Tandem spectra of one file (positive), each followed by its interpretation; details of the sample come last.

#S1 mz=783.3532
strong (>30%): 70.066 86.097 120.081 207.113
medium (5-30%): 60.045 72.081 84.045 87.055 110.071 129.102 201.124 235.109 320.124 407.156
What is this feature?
Low-mass fragments fit 129.102 C6H13N2O+, 120.081 C8H10N+, 110.071 C5H8N3+, 87.055 C3H7N2O+, 86.097 C5H12N+, 84.045 C4H6NO+, 72.081 C4H10N+, 70.066 C4H8N+, 60.045 C2H6NO+. Observed at 168 s.

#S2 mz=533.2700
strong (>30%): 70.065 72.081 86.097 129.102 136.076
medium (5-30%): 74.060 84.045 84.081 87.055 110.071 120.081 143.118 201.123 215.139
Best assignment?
Tentative composition C25H37N6O7+. This scan alone may not settle the call. Estimated probability 0.80. Observed at 168 s.
Assigned peaks: 215.139 C10H19N2O3+; 201.123 C9H17N2O3+; 143.118 C7H15N2O+; 136.076 C8H10NO+; 129.102 C6H13N2O+; 120.081 C8H10N+; 110.071 C5H8N3+; 87.055 C3H7N2O+; 86.097 C5H12N+; 84.081 C5H10N+; 84.045 C4H6NO+; 74.060 C3H8NO+; 72.081 C4H10N+; 70.065 C4H8N+

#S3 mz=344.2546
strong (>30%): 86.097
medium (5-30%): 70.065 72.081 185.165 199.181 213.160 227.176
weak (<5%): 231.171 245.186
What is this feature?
Tentatively Val-Leu-Ile, CCC(C)C(NC(=O)C(CC(C)C)NC(=O)C(N)C(C)C)C(=O)O or a related isomer (C17H33N3O4, [M+H]+). Estimated probability 0.51. Observed at 171 s.
Assigned peaks: 245.186 C12H25N2O3+; 231.171 C11H23N2O3+; 227.176 C12H23N2O2+; 213.160 C11H21N2O2+; 199.181 C11H23N2O+; 185.165 C10H21N2O+; 86.097 C5H12N+; 72.081 C4H10N+; 70.065 C4H8N+

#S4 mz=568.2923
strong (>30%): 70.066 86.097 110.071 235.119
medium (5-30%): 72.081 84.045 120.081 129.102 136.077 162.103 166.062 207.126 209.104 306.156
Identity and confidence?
Tentative composition C25H42N7O6S+. Estimated probability 0.67. Observed at 171 s.
Possible structures for C25H41N7O6S [M+H]+ (probability): CCC(C)C(NC(=O)C(C)NC(=O)C(Cc1cnc[nH]1)NC(=O)C1CCCN1)C(=O)NC(CCSC)C(=O)O (in silico) 0.09; CSCCC(NC(=O)C(CC(C)C)NC(=O)C(C)NC(=O)C(Cc1cnc[nH]1)NC(=O)C1CCCN1)C(=O)O (in silico) 0.03; other 0.88
Assigned peaks: 306.156 C14H20N5O3+; 235.119 C11H15N4O2+; 209.104 C9H13N4O2+; 166.062 C7H8N3O2+; 162.103 C9H12N3+; 136.077 C8H10NO+; 129.102 C6H13N2O+; 120.081 C8H10N+; 110.071 C5H8N3+; 86.097 C5H12N+; 84.045 C4H6NO+; 72.081 C4H10N+; 70.066 C4H8N+

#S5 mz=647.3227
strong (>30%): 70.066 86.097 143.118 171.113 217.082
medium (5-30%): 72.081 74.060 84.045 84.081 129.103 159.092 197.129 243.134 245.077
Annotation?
Tentative composition C27H47N6O12+. Estimated probability 0.65. Observed at 172 s.
Assigned peaks: 245.077 C9H13N2O6+; 243.134 C11H19N2O4+; 217.082 C8H13N2O5+; 197.129 C10H17N2O2+; 171.113 C8H15N2O2+; 159.092 C10H11N2+; 143.118 C7H15N2O+; 129.103 C6H13N2O+; 86.097 C5H12N+; 84.081 C5H10N+; 84.045 C4H6NO+; 74.060 C3H8NO+; 72.081 C4H10N+; 70.066 C4H8N+

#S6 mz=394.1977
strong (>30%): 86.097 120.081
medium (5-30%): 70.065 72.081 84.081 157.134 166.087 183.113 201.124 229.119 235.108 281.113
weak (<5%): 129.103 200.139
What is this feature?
Likely formula C19H27N3O6 ([M+H]+, ion C19H28N3O6+). Estimated probability 0.99. Observed at 172 s.
Possible structures for C19H27N3O6 [M+H]+ (probability): Ile-Asp-Phe, CCC(C)C(N)C(=O)NC(CC(=O)O)C(=O)NC(Cc1ccccc1)C(=O)O 0.30; Leu-Asp-Phe, CC(C)CC(N)C(=O)NC(CC(=O)O)C(=O)NC(Cc1ccccc1)C(=O)O 0.12; other 0.58
Assigned peaks: 281.113 C13H17N2O5+; 235.108 C12H15N2O3+; 229.119 C10H17N2O4+; 201.124 C9H17N2O3+; 200.139 C9H18N3O2+; 183.113 C9H15N2O2+; 166.087 C9H12NO2+; 157.134 C8H17N2O+; 129.103 C6H13N2O+; 120.081 C8H10N+; 86.097 C5H12N+; 84.081 C5H10N+; 72.081 C4H10N+; 70.065 C4H8N+

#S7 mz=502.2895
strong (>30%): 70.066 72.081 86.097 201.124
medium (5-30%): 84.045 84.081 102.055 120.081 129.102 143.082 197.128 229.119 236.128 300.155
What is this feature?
Likely formula C22H39N5O8 ([M+H]+, ion C22H40N5O8+). Estimated probability 0.79. Observed at 173 s.
Assigned peaks: 300.155 C13H22N3O5+; 236.128 C13H18NO3+; 229.119 C10H17N2O4+; 201.124 C9H17N2O3+; 197.128 C10H17N2O2+; 143.082 C6H11N2O2+; 129.102 C6H13N2O+; 120.081 C8H10N+; 102.055 C4H8NO2+; 86.097 C5H12N+; 84.081 C5H10N+; 84.045 C4H6NO+; 72.081 C4H10N+; 70.066 C4H8N+

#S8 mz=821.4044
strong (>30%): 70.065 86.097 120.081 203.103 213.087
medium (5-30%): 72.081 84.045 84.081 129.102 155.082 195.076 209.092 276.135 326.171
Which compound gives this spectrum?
Likely formula C37H56N8O13 ([M+H]+, ion C37H57N8O13+). Estimated probability 0.81. Observed at 174 s.
Possible structures for C37H56N8O13 [M+H]+ (probability): CC(C)CC(NC(=O)C(NC(=O)C(N)CCC(=O)O)C(C)O)C(=O)NC(Cc1ccccc1)C(=O)NC(CCC(N)=O)C(=O)N1CCCC1C(=O)NC(CO)C(=O)O (in silico) 0.10; other 0.90
Assigned peaks: 276.135 C14H18N3O3+; 213.087 C9H13N2O4+; 209.092 C10H13N2O3+; 203.103 C8H15N2O4+; 195.076 C9H11N2O3+; 155.082 C7H11N2O2+; 129.102 C6H13N2O+; 120.081 C8H10N+; 86.097 C5H12N+; 84.081 C5H10N+; 84.045 C4H6NO+; 72.081 C4H10N+; 70.065 C4H8N+

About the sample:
Source: Mus musculus
Mass spectrometer: Q Exactive
Sample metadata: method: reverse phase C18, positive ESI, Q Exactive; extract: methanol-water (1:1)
Study: ABX 3D Mouse Plates 1-16
Tags: 3DMouse
